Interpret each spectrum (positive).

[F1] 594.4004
578.4046	0.113
577.3922	0.436
576.3907	1.000 <C33H54NO7+ (loss of H2O)>
547.3541	0.066
478.0008	0.057
476.2224	0.050
436.2864	0.076
435.2746	0.215 <C25H39O6+ (loss of C8H17NO2)>
412.1408	0.060
337.1394	0.051
323.2610	0.053
305.1105	0.068
273.2153	0.090
273.0253	0.059
270.1480	0.049 <C17H20NO2+>
256.2148	0.151
255.2115	0.723 <C19H27+>
247.0575	0.058
161.1289	0.055
159.1206	0.052
147.1176	0.089 <C11H15+>
89.0618	0.050
Call: Ion formula probably C33H56NO8+. This scan alone may not settle the call. Confidence 0.90. RT = 73 s

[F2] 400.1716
397.9615	0.081
373.9562	0.144
353.9611	0.112
331.9522	0.057
298.9767	0.057
290.9224	0.057
287.9460	0.071
269.9679	0.056
269.0725	0.067
247.9313	0.144
247.1258	0.151 <C14H19N2S+ (loss of C7H7NO3)>
245.9345	0.058
222.1130	0.131
221.1071	1.000 <C15H13N2+ (loss of C6H13NO3S)>
186.9601	0.060
162.9688	0.056
151.9843	0.206
133.9699	0.366
131.9738	0.079
115.9604	0.325
114.9715	0.064
98.9620	0.067
Call: [M+H]+ of C21H25N3O3S; probably Quetiapine Sulfoxide, [O-][S+]1c2ccccc2N=C(N2CCN(CCOCCO)CC2)c2ccccc21 or a near isomer. Confidence 0.88. RT = 89 s.
Possible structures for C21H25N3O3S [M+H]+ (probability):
  Quetiapine Sulfoxide, [O-][S+]1c2ccccc2N=C(N2CCN(CCOCCO)CC2)c2ccccc21: 44%
  [O-][N+]1(CCOCCO)CCN(C2=Nc3ccccc3Sc3ccccc32)CC1: 7%
  not listed: 49%

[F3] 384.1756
384.1750	0.080 <C21H26N3O2S+ precursor>
353.9670	0.053
303.1826	0.066
280.1003	0.077
279.0956	0.289 <C17H15N2S+ (loss of C4H11NO2)>
276.9989	0.082
254.9290	0.050
254.0846	0.204
253.1947	0.061 <C19H25+ (loss of C2HN3O2S)>
253.0810	1.000 <C15H13N2S+ (loss of C6H13NO2)>
247.1230	0.094 <C17H15N2+ (loss of C4H11NO2S)>
233.1165	0.058
222.1130	0.090
221.1082	0.423 <C15H13N2+ (loss of C6H13NO2S)>
214.0999	0.048
211.0437	0.070
210.0390	0.197
202.1131	0.051
196.0706	0.071
170.9654	0.050
158.1182	0.075 <C8H16NO2+>
120.0806	0.057 <C8H10N+>
Call: Tentatively Quetiapine, OCCOCCN1CCN(C2=Nc3ccccc3Sc3ccccc32)CC1 (C21H25N3O2S, [M+H]+). Class: Benzothiazepines. Confidence 0.58. RT = 156 s.
Possible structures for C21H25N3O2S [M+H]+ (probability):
  Quetiapine, OCCOCCN1CCN(C2=Nc3ccccc3Sc3ccccc32)CC1: 58%
  not listed: 42%

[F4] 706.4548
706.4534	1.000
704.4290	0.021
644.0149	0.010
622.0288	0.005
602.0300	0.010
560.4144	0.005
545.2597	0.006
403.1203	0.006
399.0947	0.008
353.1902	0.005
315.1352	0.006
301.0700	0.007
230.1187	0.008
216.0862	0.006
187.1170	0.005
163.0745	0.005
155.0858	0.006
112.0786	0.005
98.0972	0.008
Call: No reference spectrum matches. No formula scored well. Fragments with one fitting formula: 155.0858 C12H11+, 98.0972 C6H12N+. RT = 174 s

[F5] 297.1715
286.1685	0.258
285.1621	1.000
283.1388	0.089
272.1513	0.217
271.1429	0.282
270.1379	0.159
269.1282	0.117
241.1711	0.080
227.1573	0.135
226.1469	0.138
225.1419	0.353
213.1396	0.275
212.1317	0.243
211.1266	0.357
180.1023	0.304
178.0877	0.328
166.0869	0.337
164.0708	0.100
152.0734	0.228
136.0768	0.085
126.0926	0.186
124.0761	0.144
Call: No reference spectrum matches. No formula scored well. Fragments with one fitting formula: 124.0761 C7H10NO+. RT = 177 s

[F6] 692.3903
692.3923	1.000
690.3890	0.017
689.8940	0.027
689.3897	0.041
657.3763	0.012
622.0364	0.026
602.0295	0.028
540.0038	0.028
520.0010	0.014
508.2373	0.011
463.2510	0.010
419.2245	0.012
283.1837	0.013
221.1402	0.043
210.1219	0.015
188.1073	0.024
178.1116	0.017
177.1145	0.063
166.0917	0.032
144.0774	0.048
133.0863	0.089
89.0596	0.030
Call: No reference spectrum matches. No formula scored well. Fragments with one fitting formula: 133.0863 C6H13O3+, 89.0596 C4H9O2+. Possible markers: 133.0863 (polyethylene glycol unit), 89.0596 (polyethylene glycol unit). RT = 181 s

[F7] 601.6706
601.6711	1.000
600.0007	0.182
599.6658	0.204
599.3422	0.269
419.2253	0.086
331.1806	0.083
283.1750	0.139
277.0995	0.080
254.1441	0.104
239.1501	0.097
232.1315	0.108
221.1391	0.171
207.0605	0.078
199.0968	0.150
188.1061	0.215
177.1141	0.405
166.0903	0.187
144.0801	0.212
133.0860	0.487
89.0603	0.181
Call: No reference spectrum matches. No formula scored well. Fragments with one fitting formula: 144.0801 C10H10N+, 89.0603 C4H9O2+. Possible markers: 89.0603 (polyethylene glycol unit). RT = 202 s

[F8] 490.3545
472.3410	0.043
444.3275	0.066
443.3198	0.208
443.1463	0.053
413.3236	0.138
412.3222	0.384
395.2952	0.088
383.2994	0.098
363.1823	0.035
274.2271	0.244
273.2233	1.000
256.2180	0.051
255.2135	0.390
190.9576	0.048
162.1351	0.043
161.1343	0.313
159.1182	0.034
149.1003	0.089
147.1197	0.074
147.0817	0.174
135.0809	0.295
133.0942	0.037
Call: Ion formula probably C29H48NO5+. This ion alone may not settle the call. RT = 210 s

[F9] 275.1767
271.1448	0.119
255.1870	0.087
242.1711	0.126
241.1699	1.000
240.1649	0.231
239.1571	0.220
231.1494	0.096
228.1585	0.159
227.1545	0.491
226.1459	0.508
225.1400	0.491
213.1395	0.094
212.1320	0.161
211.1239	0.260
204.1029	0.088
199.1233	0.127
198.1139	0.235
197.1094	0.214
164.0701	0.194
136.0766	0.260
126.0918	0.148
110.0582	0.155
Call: Reads as calcium adduct ion (CaC13H28N2Na+). Confidence 0.65. RT = 221 s

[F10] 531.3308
531.3284	1.000 <C29H48NaO7+ precursor>
529.3447	0.061
529.3094	0.050
515.3295	0.061
514.3282	0.142 <C29H47NaO6+•>
513.3213	0.527 <C29H46NaO6+ (loss of H2O)>
482.1711	0.048
387.2959	0.054
347.1938	0.051
313.2830	0.054
261.2219	0.142 <C18H29O+>
228.9724	0.065
207.0169	0.045
173.1352	0.059
167.0692	0.053
152.1348	0.045
136.1114	0.061
130.0826	0.056
123.1134	0.079
123.0663	0.048 <C4H11O4+>
122.1027	0.053
119.0884	0.046
Call: Ion formula probably C29H48NaO7+. Confidence 0.80. RT = 404 s

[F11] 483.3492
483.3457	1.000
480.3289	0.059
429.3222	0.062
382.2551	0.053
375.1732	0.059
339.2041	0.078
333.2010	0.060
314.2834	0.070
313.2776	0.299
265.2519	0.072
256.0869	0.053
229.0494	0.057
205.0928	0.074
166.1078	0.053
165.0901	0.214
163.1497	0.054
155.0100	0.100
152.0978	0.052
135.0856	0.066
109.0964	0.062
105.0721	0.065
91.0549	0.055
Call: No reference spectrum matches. No formula scored well. Fragments with one fitting formula: 91.0549 C7H7+. Possible markers: 91.0549 (benzyl or tropylium). RT = 435 s

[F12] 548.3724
548.3672	0.139 <C28H55NO7P+ precursor>
530.3445	0.046
494.0053	0.038
359.1549	0.035
339.1163	0.033
337.2024	0.053
263.0770	0.040
246.9964	0.032
224.0320	0.034
220.9970	0.049
218.9931	0.054
205.1248	0.035
200.9846	0.066
185.0753	0.062
184.0733	1.000 <C5H15NO4P+>
182.9778	0.045
165.0927	0.118
146.0540	0.077
125.0008	0.048 <C2H6O4P+>
104.1088	0.189
102.0556	0.034
86.0851	0.039
Call: Likely the lipid LPC 20:2 (C28H54NO7P, [M+H]+). Confidence 0.76. RT = 474 s

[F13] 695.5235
693.4782	0.107
524.5041	0.020
361.2618	0.030
360.2614	0.220
359.2555	1.000 <C21H36NaO3+>
Call: Ion formula probably C42H72NaO6+. Confidence 0.75. RT = 534 s

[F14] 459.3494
442.3395	0.198
217.1228	0.087 <C14H17O2+>
206.1248	0.077
205.1214	0.244
204.1137	0.081
203.1071	0.151 <C13H15O2+>
202.1668	0.065
189.1235	0.052
180.0729	0.083
179.0697	0.321 <C10H11O3+>
177.0872	0.057
166.0911	0.124
165.0908	1.000 <C10H13O2+>
164.0844	0.104
161.1283	0.061
153.1257	0.054
151.0762	0.061 <C9H11O2+>
137.1288	0.082
137.0985	0.059
135.1167	0.069 <C10H15+>
95.0860	0.062 <C7H11+>
93.0641	0.063
Call: Ion formula probably C29H47O4+. Confidence 0.86. RT = 572 s

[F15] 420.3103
371.1299	0.053
349.3076	0.050
330.3164	0.057 <C23H40N+ (loss of C2H2O4)>
295.9933	0.053
284.0498	0.055
239.1905	0.056
189.1100	0.051
182.0830	0.226
166.0520	0.049
165.0540	0.576 <C9H9O3+>
156.0379	0.049
149.0944	0.115
147.0405	0.127
137.0918	0.052
136.0752	1.000 <C8H10NO+>
135.1100	0.050
134.9983	0.063
123.0433	0.268 <C7H7O2+>
119.0508	0.057
98.9759	0.070
95.0401	0.052
91.0550	0.077 <C7H7+>
Call: [M+H]+ of C25H41NO4; probably Tyr-C16:0, CCCCCCCCCCCCCCCC(=O)NC(Cc1ccc(O)cc1)C(=O)O or a near isomer. This scan alone may not settle the call. Confidence 0.70. RT = 572 s.
Possible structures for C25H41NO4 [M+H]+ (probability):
  Tyr-C16:0, CCCCCCCCCCCCCCCC(=O)NC(Cc1ccc(O)cc1)C(=O)O: 37%
  not listed: 63%

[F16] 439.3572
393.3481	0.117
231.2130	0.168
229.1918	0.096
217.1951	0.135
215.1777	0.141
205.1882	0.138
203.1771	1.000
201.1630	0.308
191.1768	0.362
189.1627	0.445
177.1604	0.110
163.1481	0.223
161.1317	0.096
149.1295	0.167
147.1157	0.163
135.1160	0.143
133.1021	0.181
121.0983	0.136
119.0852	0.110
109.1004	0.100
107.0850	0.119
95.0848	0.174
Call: Ion formula C30H47O2+; adduct and structure open. This scan alone may not settle the call. RT = 592 s

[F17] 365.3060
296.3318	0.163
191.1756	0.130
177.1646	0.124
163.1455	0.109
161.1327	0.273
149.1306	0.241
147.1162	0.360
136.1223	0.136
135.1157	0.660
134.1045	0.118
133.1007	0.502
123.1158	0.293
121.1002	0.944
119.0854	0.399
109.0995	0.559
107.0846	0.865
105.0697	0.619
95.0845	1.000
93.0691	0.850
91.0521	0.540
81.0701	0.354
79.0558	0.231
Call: Ion formula probably C23H41O3+. This ion alone may not settle the call. RT = 640 s

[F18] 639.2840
639.2817	0.392 <C36H39N4O7+ precursor>
581.2751	0.071 <C34H37N4O5+ (loss of C2H2O2)>
580.2552	0.106 <C35H36N2O6+•>
579.2742	0.074
566.2500	0.354
565.2443	1.000 <C33H33N4O5+ (loss of C3H6O2)>
565.1542	0.114
521.2502	0.098
466.2353	0.101 <C26H32N3O5+ (loss of C10H7NO2)>
465.2248	0.207 <C26H31N3O5+•>
356.8234	0.065
309.2754	0.067
296.1705	0.083 <C12H26NO7+>
283.1125	0.075 <C21H15O+>
281.1297	0.084 <C17H17N2O2+>
265.1071	0.095 <C14H17O5+>
237.1303	0.076
235.0385	0.068
190.8919	0.073
159.0035	0.065 <C4H3N2O5+>
137.0922	0.076 <C4H13N2O3+>
111.0773	0.083
Call: Ion formula probably C36H39N4O7+. Confidence 0.56. RT = 710 s

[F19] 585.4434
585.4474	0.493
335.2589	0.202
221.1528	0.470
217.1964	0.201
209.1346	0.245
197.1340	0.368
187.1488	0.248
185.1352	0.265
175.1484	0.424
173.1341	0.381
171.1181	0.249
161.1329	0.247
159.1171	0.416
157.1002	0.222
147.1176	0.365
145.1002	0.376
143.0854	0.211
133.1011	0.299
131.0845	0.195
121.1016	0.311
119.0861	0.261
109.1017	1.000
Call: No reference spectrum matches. No formula scored well. Fragments with one fitting formula: 161.1329 C12H17+, 159.1171 C12H15+, 147.1176 C11H15+, 143.0854 C11H11+, 133.1011 C10H13+, 121.1016 C9H13+, 119.0861 C9H11+, 109.1017 C8H13+. RT = 739 s

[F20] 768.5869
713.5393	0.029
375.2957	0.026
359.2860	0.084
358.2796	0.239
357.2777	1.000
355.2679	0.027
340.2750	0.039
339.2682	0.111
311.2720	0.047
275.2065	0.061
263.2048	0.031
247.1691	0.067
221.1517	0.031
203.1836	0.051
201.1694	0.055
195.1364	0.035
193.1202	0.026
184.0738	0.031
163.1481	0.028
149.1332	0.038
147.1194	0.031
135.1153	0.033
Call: Tentatively CC(CCC(=O)OC1CCC2(C)C(CCC3C2CC(O)C2(C)C(C(C)CCC(=O)O)CCC32)C1)C1CCC2C3CCC4CC(O)CCC4(C)C3CC(O)C12C or a related isomer (C48H78O7, [M+H]+). Class: Steroids and steroid derivatives. The selected precursor is its M+1 isotope peak. Confidence 0.51. RT = 762 s

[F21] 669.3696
666.5008	0.044
633.1768	0.049
622.0450	0.073
497.4705	0.042
496.4688	0.038
396.8703	0.029
385.2784	0.036
366.0925	0.034
365.0978	0.043
364.0945	0.056 <C18H19ClNO5+>
346.0851	0.084
320.0509	0.096
318.0550	0.209
307.2836	0.243
306.2785	1.000 <C20H36NO+>
304.0364	0.036
288.0242	0.067
287.0270	0.044
286.0290	0.202
236.2009	0.031
133.0865	0.030
98.0608	0.031
Call: Ion formula probably C38H54ClN2O6+. Confidence 0.65. RT = 775 s.
Possible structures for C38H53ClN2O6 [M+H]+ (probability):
  CCCCCC=CCC=CCCCCCCCC(=O)NCCOCc1nc(C)c(C(=O)OC)c(-c2ccccc2Cl)c1C(=O)OCC (in silico): 18%
  not listed: 82%

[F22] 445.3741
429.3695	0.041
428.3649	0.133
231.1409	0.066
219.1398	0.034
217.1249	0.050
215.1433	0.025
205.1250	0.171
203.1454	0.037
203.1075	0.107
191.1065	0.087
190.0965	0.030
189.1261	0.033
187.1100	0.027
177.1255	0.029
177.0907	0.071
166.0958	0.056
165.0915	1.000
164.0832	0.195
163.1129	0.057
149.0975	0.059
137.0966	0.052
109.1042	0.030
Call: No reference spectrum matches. Ranked ion formulas (unconfirmed): C26H53O3S+ (59% of fragment height). Fragments with one fitting formula: 137.0966 C9H13O+. RT = 783 s

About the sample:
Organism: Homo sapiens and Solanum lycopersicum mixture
Acquired on: maXis
Study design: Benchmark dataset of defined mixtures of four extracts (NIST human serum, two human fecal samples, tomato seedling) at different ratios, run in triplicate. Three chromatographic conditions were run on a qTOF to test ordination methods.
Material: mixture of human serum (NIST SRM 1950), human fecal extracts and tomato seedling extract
Extract: 70/30 methanol/water, SPE Oasis HLB
Serum percent: 20
Project: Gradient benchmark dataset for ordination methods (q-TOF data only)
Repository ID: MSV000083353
